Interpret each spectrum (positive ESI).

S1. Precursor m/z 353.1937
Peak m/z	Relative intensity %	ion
97.0653	7	C6H9O+
103.0757	8	C5H11O2+
123.0419	61	C5H8NaO2+
123.0809	10
137.0576	16	C6H10NaO2+
179.1050	12	C9H16NaO2+ loss of C8H14O4
181.0836	86	C8H14NaO3+ loss of C9H16O3
195.0997	16	C9H16NaO3+ loss of C8H14O3
221.1156	7	C11H18NaO3+ loss of C6H12O3
223.0945	22	C10H16NaO4+ loss of C7H14O2
235.1313	11	C12H20NaO3+ loss of C5H10O3
237.1098	10	C11H18NaO4+ loss of C6H12O2
265.1053	7	C12H18NaO5+ loss of C5H12O
293.1365	11	C14H22NaO5+ loss of C3H8O
293.1726	14	C15H26NaO4+ loss of C2H4O2
295.1518	19	C14H24NaO5+ loss of C3H6O
321.1324	6
353.1938	100	C17H30NaO6+ precursor
Which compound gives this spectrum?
Likely formula C17H30O6 ([M+Na]+, ion C17H30NaO6+). Estimated probability 0.85. Retention time: 5.5 min.

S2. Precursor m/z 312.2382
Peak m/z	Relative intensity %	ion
79.0546	4	C6H7+
89.0603	18	C4H9O2+
97.0653	100	C6H9O+
109.0654	4	C7H9O+
117.0914	93	C6H13O2+ loss of C8H21NO4
123.0805	5
133.0858	6	C6H13O3+ loss of C8H21NO3
133.1018	3
161.1170	22	C8H17O3+ loss of C6H17NO3
219.0563	12
234.9966	6
241.0871	3
243.0906	4
248.1359	3
252.1285	4
277.1429	3
289.0955	4
295.2116	10	C14H31O6+ loss of NH3
Best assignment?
Ion formula probably C14H34NO6+. Estimated probability 0.70. Retention time: 5.5 min.
Structure candidates for C14H30O6 [M+NH4]+, most likely first: 0.30 3,6,9,12,15,18-Hexaoxaicosane, CCOCCOCCOCCOCCOCCOCC; 0.06 CCOCCOCCOCCOCCCOCCOC; 0.64 none of these

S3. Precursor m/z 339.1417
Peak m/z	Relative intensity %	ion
87.0450	4	C4H7O2+
97.0654	11	C6H9O+
113.0600	5	C6H9O2+
123.0423	12	C5H8NaO2+
123.0808	13
137.0598	5	C8H9O2+
164.0710	8
179.0681	4	C8H12NaO3+ loss of C7H12O4
183.0638	5	C7H12NaO4+ loss of C8H12O3
209.0790	7	C9H14NaO4+ loss of C6H10O3
237.1099	5	C11H18NaO4+ loss of C4H6O3
251.1260	15	C12H20NaO4+ loss of C3H4O3
279.1208	8	C13H20NaO5+ loss of C2H4O2
279.1571	9
281.1368	5	C13H22NaO5+ loss of C2H2O2
285.1861	6
321.1669	5
339.1416	100	C15H24NaO7+ precursor
Best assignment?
Ion formula probably C15H24NaO7+. Estimated probability 0.65. Retention time: 5.5 min.

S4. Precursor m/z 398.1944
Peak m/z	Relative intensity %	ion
81.0705	24	C6H9+
85.0655	14	C5H9O+
89.0604	4
95.0861	21	C7H11+
119.0859	5	C9H11+
123.1169	4	C9H15+
147.1169	18	C11H15+
155.0105	12
165.1277	13	C11H17O+
183.1387	8	C11H19O2+
208.1699	30	C13H22NO+ loss of C8H7NaO4
226.1802	19	C13H24NO2+ loss of C8H5NaO3
257.1748	100	C14H25O4+ loss of C7H4NNaO
306.1466	6	C18H21NNaO2+ loss of C3H8O3
337.1419	17	C19H22NaO4+ loss of C2H7NO
362.1726	34
380.1838	40	C21H27NNaO4+ loss of H2O
398.1930	47	C21H29NNaO5+ precursor
Which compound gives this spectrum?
Likely CC(C)(c1ccc(OCC(O)CN)cc1)c1ccc(OCC(O)CO)cc1 (C21H29NO5, [M+Na]+). Class: Benzene and substituted derivatives. This ion alone may not settle the call. Estimated probability 0.77. Retention time: 5.6 min.

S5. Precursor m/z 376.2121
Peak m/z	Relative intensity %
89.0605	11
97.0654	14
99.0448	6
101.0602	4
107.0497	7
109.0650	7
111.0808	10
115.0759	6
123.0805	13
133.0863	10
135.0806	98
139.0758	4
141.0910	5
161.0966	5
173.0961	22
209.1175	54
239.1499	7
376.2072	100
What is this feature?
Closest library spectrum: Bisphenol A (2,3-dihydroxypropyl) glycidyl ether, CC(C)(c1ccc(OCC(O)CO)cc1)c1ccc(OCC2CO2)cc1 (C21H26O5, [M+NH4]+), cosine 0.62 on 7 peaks; too weak to name it. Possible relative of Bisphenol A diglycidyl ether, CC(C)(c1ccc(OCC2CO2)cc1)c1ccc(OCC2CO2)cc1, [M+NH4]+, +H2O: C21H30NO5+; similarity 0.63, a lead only. Formula candidates: C21H30NO5+ 0.90. Under C21H30NO5+: peaks explained: 209.1175 C12H17O3+, 173.0961 C12H13O+, 161.0966 C11H13O+, 141.0910 C8H13O2+, 139.0758 C8H11O2+, 135.0806 C9H11O+, 115.0759 C6H11O2+, 111.0808 C7H11O+, 109.0650 C7H9O+, 107.0497 C7H7O+, 101.0602 C5H9O2+, 99.0448 C5H7O2+, 97.0654 C6H9O+. Retention time: 5.6 min.

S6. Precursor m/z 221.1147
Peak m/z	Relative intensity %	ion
85.0289	3	C4H5O2+ loss of C7H13NaO
90.9772	34
105.0702	3	C8H9+ loss of C3H9NaO3
109.0651	12	C7H9O+ loss of C4H9NaO2
113.0600	3	C6H9O2+ loss of C5H9NaO
121.1015	11	C9H13+ loss of C2H5NaO3
123.0807	18
133.1016	3	C10H13+ loss of CH5NaO3
137.0964	3	C9H13O+ loss of C2H5NaO2
157.0175	3
161.0961	7	C11H13O+ loss of H5NaO2
163.0755	9
163.1116	5	C11H15O+ loss of H3NaO2
175.0275	3
175.1124	3
179.1068	29	C11H15O2+ loss of H3NaO
203.1068	4
221.1151	100	C11H18NaO3+ precursor
Best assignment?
Likely formula C11H18O3 ([M+Na]+, ion C11H18NaO3+). Estimated probability 0.79. Retention time: 5.6 min.

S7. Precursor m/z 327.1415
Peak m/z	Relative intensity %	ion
89.0601	42	C4H9O2+
97.0651	27	C6H9O+
109.0650	21	C7H9O+
113.0600	18	C6H9O2+
123.0419	100	C5H8NaO2+
123.0807	34
133.0860	22	C6H13O3+ loss of C8H11NaO4
139.0752	18	C8H11O2+ loss of C6H13NaO5
151.0755	20	C9H11O2+ loss of C5H13NaO5
163.1121	14	C11H15O+ loss of C3H9NaO6
181.0843	16	C8H14NaO3+ loss of C6H10O4
193.0849	18	C9H14NaO3+ loss of C5H10O4
197.0783	40	C8H14NaO4+ loss of C6H10O3
251.1279	25	C14H19O4+ loss of H5NaO3
253.1044	19	C11H18NaO5+ loss of C3H6O2
267.1563	17
291.1588	17
327.1408	54	C14H24NaO7+ precursor
What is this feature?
Ion formula probably C14H24NaO7+. This spectrum alone may not be enough to confirm it. Estimated probability 0.71. Retention time: 5.7 min.

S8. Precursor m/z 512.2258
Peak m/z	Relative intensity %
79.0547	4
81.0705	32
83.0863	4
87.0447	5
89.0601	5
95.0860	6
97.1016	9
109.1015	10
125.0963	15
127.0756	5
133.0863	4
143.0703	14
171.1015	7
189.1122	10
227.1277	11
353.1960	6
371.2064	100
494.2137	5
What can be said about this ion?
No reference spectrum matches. Formula candidates: C28H34NO8+ 0.48; C26H35NNaO8+ 0.20. Fragments with one fitting formula: 125.0963 C8H13O+, 109.1015 C8H13+, 97.1016 C7H13+, 95.0860 C7H11+, 89.0601 C4H9O2+, 81.0705 C6H9+. Retention time: 5.7 min.

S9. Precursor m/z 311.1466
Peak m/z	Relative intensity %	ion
97.0653	10	C6H9O+
109.0652	4	C7H9O+
109.1016	4	C8H13+
111.0806	5	C7H11O+
123.0419	4	C5H8NaO2+ loss of C9H16O4
123.0807	21
125.0603	4	C7H9O2+ loss of C7H15NaO4
139.0750	5	C8H11O2+ loss of C6H13NaO4
175.1117	7	C12H15O+ loss of C2H9NaO5
193.1226	5	C12H17O2+ loss of C2H7NaO4
217.1221	6	C14H17O2+ loss of H7NaO4
221.1146	7	C11H18NaO3+ loss of C3H6O3
237.1107	4	C11H18NaO4+ loss of C3H6O2
251.1259	10	C12H20NaO4+ loss of C2H4O2
253.1429	4
293.1375	5	C14H22NaO5+ loss of H2O
293.1748	6
311.1467	100	C14H24NaO6+ precursor
Annotation?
Ion formula probably C14H24NaO6+. This scan alone may not settle the call. Estimated probability 0.85. Retention time: 5.7 min.

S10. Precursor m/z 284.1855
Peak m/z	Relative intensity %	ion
85.0290	16	C4H5O2+ loss of C11H21NO2
97.0653	56	C6H9O+ loss of C9H17NO3
109.1015	6	C8H13+ loss of C7H13NO4
111.0807	7	C7H11O+ loss of C8H15NO3
121.0652	7	C8H9O+ loss of C7H17NO3
123.0443	10	C7H7O2+ loss of C8H19NO2
123.0805	7
149.0598	15	C9H9O2+ loss of C6H17NO2
153.0910	20	C9H13O2+ loss of C6H13NO2
161.0959	6
163.0755	16
179.1064	8	C11H15O2+ loss of C4H11NO2
181.0859	59	C10H13O3+ loss of C5H13NO
191.0702	7
203.1069	10	C13H15O2+ loss of C2H11NO2
209.0813	13
221.1176	8	C13H17O3+ loss of C2H9NO
239.1278	100	C13H19O4+ loss of C2H7N
Which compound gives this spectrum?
Likely formula C15H22O4 ([M+NH4]+, ion C15H26NO4+). Estimated probability 0.88. Retention time: 5.7 min.

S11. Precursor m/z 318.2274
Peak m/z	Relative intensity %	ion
95.0860	68	C7H11+
97.0653	100	C6H9O+
99.0449	19	C5H7O2+
101.0602	33	C5H9O2+
109.0655	17	C7H9O+
109.1018	26	C8H13+
111.0448	18	C6H7O2+
111.0813	19	C7H11O+
113.0600	26	C6H9O2+
115.0762	19	C6H11O2+
121.0286	47	C7H5O2+ loss of C9H27NO3
123.0807	57
137.0961	44	C9H13O+ loss of C7H19NO4
141.0918	19	C8H13O2+ loss of C8H19NO3
155.1076	19	C9H15O2+ loss of C7H17NO3
217.0866	19
277.1427	24
283.1554	21
What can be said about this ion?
Ion formula probably C16H32NO5+. Estimated probability 0.82. Retention time: 5.8 min.

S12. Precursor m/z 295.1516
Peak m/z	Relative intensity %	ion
90.9771	4
97.0653	4	C6H9O+ loss of C8H15NaO4
123.0419	19	C5H8NaO2+ loss of C9H16O3
123.0807	8
137.0574	6	C6H10NaO2+ loss of C8H14O3
137.0961	2	C9H13O+ loss of C5H11NaO4
166.0863	3
181.0836	15	C8H14NaO3+ loss of C6H10O2
216.1311	4
221.1145	3
235.1305	14	C12H20NaO3+ loss of C2H4O2
237.1098	8	C11H18NaO4+ loss of C3H6O
254.1064	3
260.1583	6
272.1172	13
277.1460	3
290.1270	3
295.1516	100	C14H24NaO5+ precursor
Which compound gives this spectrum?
Ion formula probably C14H24NaO5+. Estimated probability 0.83. Retention time: 5.8 min.

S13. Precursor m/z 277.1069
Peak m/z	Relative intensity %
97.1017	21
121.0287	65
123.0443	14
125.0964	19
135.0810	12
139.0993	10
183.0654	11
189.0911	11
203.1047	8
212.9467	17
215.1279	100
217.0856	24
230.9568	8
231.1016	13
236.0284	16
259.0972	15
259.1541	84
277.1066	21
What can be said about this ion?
Likely formula C15H16O5 ([M+H]+, ion C15H17O5+). Retention time: 5.8 min.

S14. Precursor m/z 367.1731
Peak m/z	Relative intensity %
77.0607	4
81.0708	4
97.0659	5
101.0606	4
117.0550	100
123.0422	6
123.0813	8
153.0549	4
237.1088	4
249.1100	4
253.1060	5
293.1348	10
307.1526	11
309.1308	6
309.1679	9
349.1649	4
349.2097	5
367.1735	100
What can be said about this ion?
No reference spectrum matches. Formula candidates: C17H28NaO7+ 0.31. Precursor loses C2H4O2 to 307.1526. Fragments with one fitting formula: 117.0550 C5H9O3+. Retention time: 5.8 min.

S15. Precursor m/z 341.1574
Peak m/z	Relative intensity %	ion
97.0654	7	C6H9O+
109.0651	5	C7H9O+
121.1013	3
123.0420	16	C5H8NaO2+
123.0806	7
137.0576	6	C6H10NaO2+
139.0366	7	C5H8NaO3+
177.0905	3
183.0637	7	C7H12NaO4+ loss of C8H14O3
193.0843	5	C9H14NaO3+ loss of C6H12O4
197.0784	8	C8H14NaO4+ loss of C7H12O3
211.0945	5	C9H16NaO4+ loss of C6H10O3
225.0735	23	C9H14NaO5+ loss of C6H12O2
237.1092	4
243.0840	100	C9H16NaO6+ loss of C6H10O
253.1041	13
267.1214	5	C12H20NaO5+ loss of C3H6O2
341.1571	50	C15H26NaO7+ precursor
Annotation?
Ion formula probably C15H26NaO7+. This spectrum alone may not be enough to confirm it. Estimated probability 0.54. Retention time: 5.8 min.

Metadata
MS platform: Q Exactive
Run details: run type: blank
Project: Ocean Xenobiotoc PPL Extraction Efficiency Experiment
